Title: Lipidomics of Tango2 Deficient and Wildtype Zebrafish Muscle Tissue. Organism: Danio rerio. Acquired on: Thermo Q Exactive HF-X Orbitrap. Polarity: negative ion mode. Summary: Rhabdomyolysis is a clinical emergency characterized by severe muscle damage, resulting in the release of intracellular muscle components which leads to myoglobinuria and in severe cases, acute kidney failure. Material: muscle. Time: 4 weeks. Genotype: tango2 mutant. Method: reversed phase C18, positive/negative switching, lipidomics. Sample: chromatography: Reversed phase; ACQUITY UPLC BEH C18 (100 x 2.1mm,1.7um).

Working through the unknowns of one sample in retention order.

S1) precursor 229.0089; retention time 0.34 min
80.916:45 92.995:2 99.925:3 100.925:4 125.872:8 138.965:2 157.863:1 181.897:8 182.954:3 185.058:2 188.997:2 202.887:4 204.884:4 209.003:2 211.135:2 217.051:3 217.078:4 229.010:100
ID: Reads as inorganic or metal-containing ion. (p = 0.65)

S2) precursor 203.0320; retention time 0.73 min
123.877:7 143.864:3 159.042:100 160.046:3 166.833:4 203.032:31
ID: Candidate ion formulas, none certain: C6H7N2O6- 0.20. Neutral losses: CO2 to 159.042.

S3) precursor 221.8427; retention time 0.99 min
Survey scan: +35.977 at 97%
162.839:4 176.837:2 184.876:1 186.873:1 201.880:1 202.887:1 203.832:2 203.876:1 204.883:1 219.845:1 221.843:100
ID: Reads as inorganic or metal-containing ion. (p = 0.80)

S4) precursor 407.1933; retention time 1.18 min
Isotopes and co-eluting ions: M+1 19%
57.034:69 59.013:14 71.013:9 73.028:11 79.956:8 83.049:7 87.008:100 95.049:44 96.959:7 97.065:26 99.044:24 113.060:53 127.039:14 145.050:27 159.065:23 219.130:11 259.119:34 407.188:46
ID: Best ion formula, uncertain: C18H31O10-. The call may need more than this one scan.

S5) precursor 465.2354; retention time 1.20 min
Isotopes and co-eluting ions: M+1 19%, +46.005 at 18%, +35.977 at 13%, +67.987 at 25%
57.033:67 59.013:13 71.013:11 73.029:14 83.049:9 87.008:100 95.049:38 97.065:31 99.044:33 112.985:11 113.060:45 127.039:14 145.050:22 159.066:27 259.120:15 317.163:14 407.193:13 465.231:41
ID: Candidate ion formulas, none certain: C22H33N4O7- 0.10.

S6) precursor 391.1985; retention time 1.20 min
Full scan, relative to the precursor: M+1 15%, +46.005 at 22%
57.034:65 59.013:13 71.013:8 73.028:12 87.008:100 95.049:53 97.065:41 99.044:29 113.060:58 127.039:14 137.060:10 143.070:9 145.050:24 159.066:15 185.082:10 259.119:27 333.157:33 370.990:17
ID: Candidate ion formulas, none certain: C19H27N4O5- 0.21.

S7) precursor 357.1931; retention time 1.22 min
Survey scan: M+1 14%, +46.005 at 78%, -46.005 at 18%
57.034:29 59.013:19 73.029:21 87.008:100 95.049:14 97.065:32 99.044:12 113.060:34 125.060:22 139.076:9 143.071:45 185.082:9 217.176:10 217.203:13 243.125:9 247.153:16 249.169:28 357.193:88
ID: Best ion formula, uncertain: C18H29O7-. The call may need more than this one scan.

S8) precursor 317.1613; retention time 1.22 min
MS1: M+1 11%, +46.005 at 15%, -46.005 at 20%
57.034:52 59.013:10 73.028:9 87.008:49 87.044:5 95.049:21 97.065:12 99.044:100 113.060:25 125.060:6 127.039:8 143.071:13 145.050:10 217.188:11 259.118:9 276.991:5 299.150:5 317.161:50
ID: Best ion formula, uncertain: C15H25O7-. The call may need more than this one scan.
